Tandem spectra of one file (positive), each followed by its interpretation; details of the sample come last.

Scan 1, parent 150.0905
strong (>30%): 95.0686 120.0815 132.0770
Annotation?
Ion formula probably C9H12NO+. Much of the strong signal is not assigned to this ion. Retention 228 s.

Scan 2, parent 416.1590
strong (>30%): 273.1041 [C18H13N2O+] 274.1105 222.9126
medium (5-30%): 250.0436 131.9649 239.7471 172.1987 245.1050 [C15H14N2Na+] 271.0895 [C18H11N2O+] 272.0965 285.0646 [C16H10N2NaO2+] 232.8784 260.0782 [C14H11N3NaO+] 304.8361 172.1308 362.7628 319.8549 164.9301
Which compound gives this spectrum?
Ion formula probably C22H23N3NaO4+. This ion alone may not settle the call. (p = 0.76). Retention 274 s.

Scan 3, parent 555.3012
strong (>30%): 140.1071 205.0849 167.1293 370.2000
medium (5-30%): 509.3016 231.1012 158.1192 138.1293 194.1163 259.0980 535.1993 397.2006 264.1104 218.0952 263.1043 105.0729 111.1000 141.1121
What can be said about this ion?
Precursor loses CH2O2 to 509.3016. Small ions: 138.1293 C9H16N+. Retention 284 s.

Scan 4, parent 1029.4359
strong (>30%): 372.1714 273.1035 116.0714 [C5H10NO2+] 400.1641
medium (5-30%): 301.0970 373.1724 274.1058 271.0898 401.1711 559.1823 272.0913 302.1005 513.1999 275.1124 114.8679 255.1009 203.8283 926.1415
What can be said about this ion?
Tentatively CC(C)C(NC(=O)C1Cc2c([nH]c3ccccc23)C2c3ccccc3C(=O)N12)C(=O)N1CCCC1C(=O)O or a related isomer (C29H30N4O5, [2M+H]+). This ion alone may not settle the call. (p = 0.56). Retention 289 s.

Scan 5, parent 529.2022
strong (>30%): 287.0826 [C18H11N2O2+] 386.1528 260.0695 368.1397 [C23H18N3O2+] 315.0757 333.0869 305.0898 369.1425 232.0770 [C16H10NO+]
medium (5-30%): 283.0952 387.1509 [C27H19N2O+] 175.0891 [C10H11N2O+] 146.0619 [C9H8NO+] 261.0699 271.0881 [C18H11N2O+] 230.1018 [C10H16NO5+] 288.0857 340.1435 [C22H18N3O+]
Annotation?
Ion formula probably C29H29N4O6+. (p = 0.51). Retention 298 s.

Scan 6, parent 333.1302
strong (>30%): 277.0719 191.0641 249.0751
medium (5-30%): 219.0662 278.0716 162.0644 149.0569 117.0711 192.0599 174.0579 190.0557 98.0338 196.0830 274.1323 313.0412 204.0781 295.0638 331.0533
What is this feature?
No confident match or formula. Retention 305 s.

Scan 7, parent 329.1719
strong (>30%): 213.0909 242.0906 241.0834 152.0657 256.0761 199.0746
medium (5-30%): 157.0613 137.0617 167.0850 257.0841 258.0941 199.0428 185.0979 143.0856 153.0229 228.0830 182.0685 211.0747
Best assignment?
Ion formula probably C20H25O4+. Much of the strong signal is not assigned to this ion. Retention 306 s.

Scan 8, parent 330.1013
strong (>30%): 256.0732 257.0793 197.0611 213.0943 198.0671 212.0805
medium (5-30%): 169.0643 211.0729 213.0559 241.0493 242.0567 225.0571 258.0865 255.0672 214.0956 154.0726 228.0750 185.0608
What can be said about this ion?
Formula candidates: C17H14F2N3O2+ (score 0.80, explains 100%). If right, neutral C17H13F2N3O2, [M+H]+. If C17H14F2N3O2+: fragment formulas: 258.0865 C14H10F2N3+, 241.0493 C15H7F2O+, 212.0805 C12H10N3O+, 197.0611 C13H9O2+, 185.0608 C12H9O2+, 169.0643 C12H9O+. Retention 308 s.

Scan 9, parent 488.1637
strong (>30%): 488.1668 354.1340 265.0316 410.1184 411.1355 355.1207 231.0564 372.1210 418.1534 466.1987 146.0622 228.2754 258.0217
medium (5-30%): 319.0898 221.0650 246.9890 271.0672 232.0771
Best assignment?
Precursor loses C6H6 to 410.1184. Retention 319 s.

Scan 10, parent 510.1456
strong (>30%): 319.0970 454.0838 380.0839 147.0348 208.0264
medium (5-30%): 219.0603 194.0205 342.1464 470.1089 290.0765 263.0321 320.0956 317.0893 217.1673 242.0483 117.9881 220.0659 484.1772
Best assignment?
Precursor loses C4H8 to 454.0838. Retention 319 s.

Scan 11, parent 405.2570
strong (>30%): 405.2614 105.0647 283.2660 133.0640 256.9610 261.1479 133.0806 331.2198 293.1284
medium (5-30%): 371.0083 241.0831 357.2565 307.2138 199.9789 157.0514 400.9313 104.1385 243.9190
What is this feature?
Precursor loses CH4S to 357.2565. Small ions: 105.0647 C3H9N2O2+. Retention 363 s.

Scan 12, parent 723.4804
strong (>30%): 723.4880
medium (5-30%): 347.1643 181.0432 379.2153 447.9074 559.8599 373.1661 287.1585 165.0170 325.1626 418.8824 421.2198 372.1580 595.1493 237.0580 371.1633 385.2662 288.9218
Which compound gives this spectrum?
Formula candidates: C37H72O11P+ (score 0.10, explains 66%). Retention 366 s.

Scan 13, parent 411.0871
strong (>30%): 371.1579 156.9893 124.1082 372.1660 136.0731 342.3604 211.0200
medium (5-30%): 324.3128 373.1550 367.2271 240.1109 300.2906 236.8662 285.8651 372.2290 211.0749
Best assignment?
Ion formula probably C23H17ClN2NaO2+. This ion alone may not settle the call. Much of the strong signal is not assigned to this ion. Retention 375 s.

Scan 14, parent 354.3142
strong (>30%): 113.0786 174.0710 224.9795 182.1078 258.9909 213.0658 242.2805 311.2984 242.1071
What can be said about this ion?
Ion formula probably C23H41NNa+. This ion alone may not settle the call. Much of the strong signal is not assigned to this ion. Retention 392 s.

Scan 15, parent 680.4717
strong (>30%): 551.3289 [C34H48O4P+] 495.2628 [C30H40O4P+] 439.2048 [C26H32O4P+] 383.1419 [C22H24O4P+] 552.3257 [C33H47NO4P+]
medium (5-30%): 680.4659 608.3923 [C37H55NO4P+ loss of C5H12] 607.3906 [C38H56O4P+ loss of C4H11N] 440.2115 158.9628 496.2776 327.0795 384.1499 663.4571 [C42H64O4P+ loss of NH3] 677.4830 554.3397 [C33H49NO4P+] 609.4211 678.2090
Annotation?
Ion formula probably C42H67NO4P+. This ion alone may not settle the call. (p = 0.52). Retention 515 s.

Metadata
Mass spectrometer: maXis
Material: natural product library compound MLS001140855
Method: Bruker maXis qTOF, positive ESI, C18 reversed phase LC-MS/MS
Run type: standard
Title: NIH Natural Products Library
